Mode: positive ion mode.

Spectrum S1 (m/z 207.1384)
84.9598 100
95.0493 41 C6H7O+
107.0856 39 C8H11+
121.0651 58 C8H9O+ loss of C5H10O
125.0964 53 C8H13O+ loss of C5H6O
149.0599 57 C9H9O2+ loss of C4H10
149.0963 96 C10H13O+ loss of C3H6O
177.0549 71
189.1126 83
207.1383 90 C13H19O2+ precursor
Result: Ion C13H19O2+, likely [M+H]+ of C13H18O2; structure open. Confidence 0.73. RT = 183 s.
Ranked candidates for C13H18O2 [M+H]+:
- CC1=CCC2(O1)C(C)=CC(=O)CC2(C)C 12%
- 3,5,5-trimethyl-4-[(E)-3-oxobut-1-enyl]cyclohex-2-en-1-one, CC(=O)C=CC1C(C)=CC(=O)CC1(C)C 6%
- 4-Oxo-b-ionone, CC(=O)C=CC1=C(C)C(=O)CCC1(C)C 4%
- 6-Methyl-6-(5-methyl-2-furanyl)-3-hepten-2-one, CC(=O)C=CCC(C)(C)c1ccc(C)o1 4%
- other 74%

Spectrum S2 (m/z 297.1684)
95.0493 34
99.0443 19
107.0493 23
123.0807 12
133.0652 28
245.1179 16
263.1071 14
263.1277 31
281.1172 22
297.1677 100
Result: Low-mass fragments fit 123.0807 C8H11O+, 107.0493 C7H7O+, 99.0443 C5H7O2+, 95.0493 C6H7O+. RT = 183 s

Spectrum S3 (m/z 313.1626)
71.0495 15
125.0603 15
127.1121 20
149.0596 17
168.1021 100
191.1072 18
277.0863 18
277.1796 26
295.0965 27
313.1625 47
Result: Low-mass fragments fit 127.1121 C8H15O+, 71.0495 C4H7O+. RT = 180 s

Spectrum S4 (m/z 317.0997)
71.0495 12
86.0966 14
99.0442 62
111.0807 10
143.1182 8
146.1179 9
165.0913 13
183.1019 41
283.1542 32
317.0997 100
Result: Low-mass fragments fit 146.1179 C7H16NO2+, 143.1182 C7H15N2O+, 111.0807 C7H11O+, 99.0442 C5H7O2+, 86.0966 C5H12N+, 71.0495 C4H7O+. RT = 182 s

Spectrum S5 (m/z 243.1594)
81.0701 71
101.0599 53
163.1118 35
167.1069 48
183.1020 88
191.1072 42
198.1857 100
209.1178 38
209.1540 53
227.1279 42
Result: Low-mass fragments fit 101.0599 C5H9O2+, 81.0701 C6H9+. RT = 181 s

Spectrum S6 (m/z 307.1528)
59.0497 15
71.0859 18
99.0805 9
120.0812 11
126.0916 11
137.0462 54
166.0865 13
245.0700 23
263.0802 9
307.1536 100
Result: Low-mass fragments fit 137.0462 C5H5N4O+, 126.0916 C7H12NO+, 120.0812 C8H10N+, 99.0805 C6H11O+, 71.0859 C5H11+, 59.0497 C3H7O+. RT = 184 s

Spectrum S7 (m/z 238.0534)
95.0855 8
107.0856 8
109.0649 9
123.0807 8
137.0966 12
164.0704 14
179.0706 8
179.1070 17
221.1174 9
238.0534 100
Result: Low-mass fragments fit 123.0807 C8H11O+, 109.0649 C7H9O+, 107.0856 C8H11+, 95.0855 C7H11+. RT = 181 s

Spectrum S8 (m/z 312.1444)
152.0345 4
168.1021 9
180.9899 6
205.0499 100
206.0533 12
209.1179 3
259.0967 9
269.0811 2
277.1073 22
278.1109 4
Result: Ion C15H22NO6+, likely [M+NH4]+ of C15H18O6; structure open. Much of the strong signal is not assigned to this ion. RT = 182 s

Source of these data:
Source: Homo sapiens
Mass spectrometer: Q Exactive
Study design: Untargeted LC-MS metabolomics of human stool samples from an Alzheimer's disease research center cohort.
Run details: material: stool
Data set: U19 Stanford ADRC Samples
Keywords: metabolomics, stool samples
MassIVE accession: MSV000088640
